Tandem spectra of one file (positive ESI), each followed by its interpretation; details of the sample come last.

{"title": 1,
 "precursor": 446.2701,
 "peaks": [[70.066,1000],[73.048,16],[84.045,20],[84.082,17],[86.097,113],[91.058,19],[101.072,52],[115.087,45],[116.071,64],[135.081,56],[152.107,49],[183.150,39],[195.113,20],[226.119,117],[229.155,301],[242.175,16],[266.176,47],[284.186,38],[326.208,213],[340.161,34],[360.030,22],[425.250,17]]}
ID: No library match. No confident formula. Fragments with one fitting formula: 135.081 C9H11O+, 116.071 C5H10NO2+, 101.072 C4H9N2O+, 86.097 C5H12N+. Retention 592 s.

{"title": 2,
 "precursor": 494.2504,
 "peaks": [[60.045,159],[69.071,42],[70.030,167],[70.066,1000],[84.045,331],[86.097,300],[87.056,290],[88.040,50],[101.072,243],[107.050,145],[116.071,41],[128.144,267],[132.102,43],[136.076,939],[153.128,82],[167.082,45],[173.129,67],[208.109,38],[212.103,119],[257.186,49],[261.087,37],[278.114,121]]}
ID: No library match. No confident formula. Fragments with one fitting formula: 173.129 C8H17N2O2+, 153.128 C10H17O+, 136.076 C8H10NO+, 128.144 C8H18N+, 107.050 C7H7O+, 101.072 C4H9N2O+, 88.040 C3H6NO2+, 87.056 C3H7N2O+, 86.097 C5H12N+, 84.045 C4H6NO+. Commonly read as 136.076 (tyrosine immonium), 86.097 (leucine or isoleucine immonium), 84.045 (glutamate or glutamine fragment), though other structures fit. Retention 593 s.

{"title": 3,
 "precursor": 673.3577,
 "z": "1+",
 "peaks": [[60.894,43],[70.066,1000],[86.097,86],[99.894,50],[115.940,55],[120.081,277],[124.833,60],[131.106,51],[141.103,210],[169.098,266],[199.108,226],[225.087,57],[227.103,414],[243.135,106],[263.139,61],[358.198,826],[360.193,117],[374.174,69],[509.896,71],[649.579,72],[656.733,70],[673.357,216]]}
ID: Best ion formula, uncertain: C33H49N6O9+. Estimated probability 0.74. Retention 594 s.
Candidates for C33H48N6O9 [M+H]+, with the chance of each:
  0.09 CCC(C)C(NC(=O)C(C)NC(=O)C(Cc1ccccc1)NC(=O)C1CCCN1C(=O)C1CCCN1C(=O)CCC(N)C(=O)O)C(=O)O (in silico)
  0.05 CCC(C)C(NC(=O)C1CCCN1C(=O)C(C)NC(=O)C1CCCN1C(=O)C(N)CCC(=O)O)C(=O)NC(Cc1ccccc1)C(=O)O
  0.04 CCC(C)C(NC(=O)C1CCCN1C(=O)C(C)NC(=O)C1CCCN1)C(=O)NC(Cc1ccccc1)C(=O)NC(CCC(=O)O)C(=O)O (in silico)
  0.03 CCC(C)C(N)C(=O)NC(Cc1ccccc1)C(=O)N1CCCC1C(=O)N1CCCC1C(=O)NC(CCC(=O)O)C(=O)NC(C)C(=O)O (in silico)
  0.79 not listed
Fragment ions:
  673.357 C33H49N6O9+ (precursor)
  360.193 C19H26N3O4+
  358.198 C16H28N3O6+
  243.135 C11H19N2O4+
  227.103 C10H15N2O4+
  199.108 C9H15N2O3+
  169.098 C8H13N2O2+
  141.103 C7H13N2O+
  120.081 C8H10N+
  86.097 C5H12N+
  70.066 C4H8N+

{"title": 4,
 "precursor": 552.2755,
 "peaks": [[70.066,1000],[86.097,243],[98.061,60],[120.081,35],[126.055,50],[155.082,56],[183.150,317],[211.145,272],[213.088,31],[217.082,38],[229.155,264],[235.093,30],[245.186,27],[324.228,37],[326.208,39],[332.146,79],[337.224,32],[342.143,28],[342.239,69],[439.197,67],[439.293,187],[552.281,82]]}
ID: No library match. No confident formula. Fragments with one fitting formula: 155.082 C7H11N2O2+, 98.061 C5H8NO+, 86.097 C5H12N+. Commonly read as 86.097 (leucine or isoleucine immonium), though other structures fit. Retention 595 s.

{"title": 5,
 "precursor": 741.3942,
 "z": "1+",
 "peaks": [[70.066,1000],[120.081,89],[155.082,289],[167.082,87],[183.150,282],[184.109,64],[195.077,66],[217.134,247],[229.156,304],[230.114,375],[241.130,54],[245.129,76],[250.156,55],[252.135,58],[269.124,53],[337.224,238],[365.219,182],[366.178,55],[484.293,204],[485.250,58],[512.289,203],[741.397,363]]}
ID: Best ion formula, uncertain: C36H53N8O9+. The call may need more than this one scan. Estimated probability 0.60. Retention 595 s.
Candidates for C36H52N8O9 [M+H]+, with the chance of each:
  0.36 CCC(C)C(NC(=O)C1CCCN1C(=O)CNC(=O)C1CCCN1C(=O)C(N)Cc1ccccc1)C(=O)N1CCCC1C(=O)NC(CC(N)=O)C(=O)O
  0.64 not listed
Fragment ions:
  741.397 C36H53N8O9+ (precursor)
  365.219 C17H33O8+
  269.124 C10H21O8+
  252.135 C12H18N3O3+
  250.156 C13H20N3O2+
  245.129 C14H17N2O2+
  230.114 C9H16N3O4+
  229.156 C11H21N2O3+
  217.134 C13H17N2O+
  195.077 C9H11N2O3+
  184.109 C8H14N3O2+
  183.150 C10H19N2O+
  167.082 C8H11N2O2+
  155.082 C7H11N2O2+
  120.081 C8H10N+
  70.066 C4H8N+

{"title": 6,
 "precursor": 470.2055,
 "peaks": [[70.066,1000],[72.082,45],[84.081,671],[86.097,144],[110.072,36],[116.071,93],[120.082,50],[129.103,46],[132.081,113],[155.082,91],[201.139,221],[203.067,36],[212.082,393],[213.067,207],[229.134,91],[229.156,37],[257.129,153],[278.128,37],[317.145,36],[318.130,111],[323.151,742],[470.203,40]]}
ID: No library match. No confident formula. Fragments with one fitting formula: 155.082 C7H11N2O2+, 132.081 C9H10N+, 116.071 C5H10NO2+, 86.097 C5H12N+, 84.081 C5H10N+. Commonly read as 84.081 (lysine or pipecolate immonium), though other structures fit. Retention 596 s.

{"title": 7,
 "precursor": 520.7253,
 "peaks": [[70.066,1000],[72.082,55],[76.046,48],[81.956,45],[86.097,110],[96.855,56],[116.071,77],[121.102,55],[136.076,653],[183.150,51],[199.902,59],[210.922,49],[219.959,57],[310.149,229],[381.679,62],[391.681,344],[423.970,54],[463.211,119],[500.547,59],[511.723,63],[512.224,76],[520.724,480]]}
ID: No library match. No confident formula. Fragments with one fitting formula: 136.076 C8H10NO+, 121.102 C9H13+, 116.071 C5H10NO2+, 86.097 C5H12N+. Commonly read as 136.076 (tyrosine immonium), though other structures fit. Retention 598 s.

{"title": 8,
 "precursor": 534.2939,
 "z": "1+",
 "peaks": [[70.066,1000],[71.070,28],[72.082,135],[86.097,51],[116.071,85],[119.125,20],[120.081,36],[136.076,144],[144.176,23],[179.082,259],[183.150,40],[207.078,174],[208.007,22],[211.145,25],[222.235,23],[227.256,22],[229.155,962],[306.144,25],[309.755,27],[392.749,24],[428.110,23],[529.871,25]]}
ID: Best ion formula, uncertain: C26H40N5O7+. Estimated probability 0.84. Retention 602 s.
Fragment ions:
  229.155 C11H21N2O3+
  207.078 C10H11N2O3+
  179.082 C9H11N2O2+
  136.076 C8H10NO+
  116.071 C5H10NO2+
  86.097 C5H12N+
  72.082 C4H10N+
  70.066 C4H8N+

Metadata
Organism: Bacillus amyloliquefaciens
MS platform: Q Exactive
Preparation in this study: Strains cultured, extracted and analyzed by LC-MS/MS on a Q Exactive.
Sample metadata: strain: GZYCT-4
Dataset: Tiny Earth JGI strains Batch 1
